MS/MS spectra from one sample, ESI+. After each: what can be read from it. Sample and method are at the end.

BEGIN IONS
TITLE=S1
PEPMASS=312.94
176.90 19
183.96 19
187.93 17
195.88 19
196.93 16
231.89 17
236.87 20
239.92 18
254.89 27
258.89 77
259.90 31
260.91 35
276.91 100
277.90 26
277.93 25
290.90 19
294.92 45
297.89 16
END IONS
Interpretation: Likely inorganic or metal-containing ion. RT 1.1 min.

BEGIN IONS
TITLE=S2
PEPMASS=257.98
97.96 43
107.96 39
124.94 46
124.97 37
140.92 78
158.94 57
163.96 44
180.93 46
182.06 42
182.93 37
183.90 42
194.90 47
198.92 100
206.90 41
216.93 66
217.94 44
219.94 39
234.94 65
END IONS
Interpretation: Likely inorganic or metal-containing ion. RT 1.1 min.

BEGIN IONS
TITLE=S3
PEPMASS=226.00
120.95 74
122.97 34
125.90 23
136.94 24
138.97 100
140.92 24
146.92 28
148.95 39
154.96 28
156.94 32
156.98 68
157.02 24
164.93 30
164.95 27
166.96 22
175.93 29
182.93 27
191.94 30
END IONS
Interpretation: Likely inorganic or metal-containing ion. RT 1.3 min.

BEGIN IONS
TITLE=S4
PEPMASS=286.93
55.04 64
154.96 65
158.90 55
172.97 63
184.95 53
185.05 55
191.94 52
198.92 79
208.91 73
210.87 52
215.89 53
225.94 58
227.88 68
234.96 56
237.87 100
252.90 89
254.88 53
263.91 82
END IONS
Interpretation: Likely inorganic or metal-containing ion. RT 1.3 min.

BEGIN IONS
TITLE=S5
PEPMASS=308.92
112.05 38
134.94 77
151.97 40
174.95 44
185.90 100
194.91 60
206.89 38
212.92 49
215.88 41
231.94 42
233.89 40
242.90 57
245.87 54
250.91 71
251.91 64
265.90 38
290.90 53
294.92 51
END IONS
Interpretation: Likely inorganic or metal-containing ion. RT 1.4 min.

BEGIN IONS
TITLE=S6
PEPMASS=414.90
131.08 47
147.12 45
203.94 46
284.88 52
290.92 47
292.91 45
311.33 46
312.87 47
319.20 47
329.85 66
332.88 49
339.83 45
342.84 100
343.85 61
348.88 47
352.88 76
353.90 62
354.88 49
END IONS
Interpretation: Likely inorganic or metal-containing ion. RT 1.4 min.

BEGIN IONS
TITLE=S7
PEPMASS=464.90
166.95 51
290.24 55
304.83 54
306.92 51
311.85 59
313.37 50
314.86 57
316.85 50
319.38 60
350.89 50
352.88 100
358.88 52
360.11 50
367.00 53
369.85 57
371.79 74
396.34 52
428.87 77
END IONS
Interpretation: Likely inorganic or metal-containing ion. RT 1.4 min.

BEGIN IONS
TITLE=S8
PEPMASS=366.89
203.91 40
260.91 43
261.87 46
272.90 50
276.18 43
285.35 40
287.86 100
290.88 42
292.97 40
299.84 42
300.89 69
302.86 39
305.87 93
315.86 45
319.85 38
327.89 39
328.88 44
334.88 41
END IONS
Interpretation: Likely inorganic or metal-containing ion. RT 1.5 min.

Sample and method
Organisms in the study include: Acropora yongei, Pocillopora damicornis, Bryopsis, Halimeda
MS platform: maXis
Study design: Laboratory experiment in which the coral Acropora yongei was placed in direct and indirect interaction with two algae species, another coral species, and cold temperature. The design tests how these interactions alter coral and algal metabolite profiles.
Sample metadata: method: maXis instrument
Data set: coral-algae laboratory interaction experiments
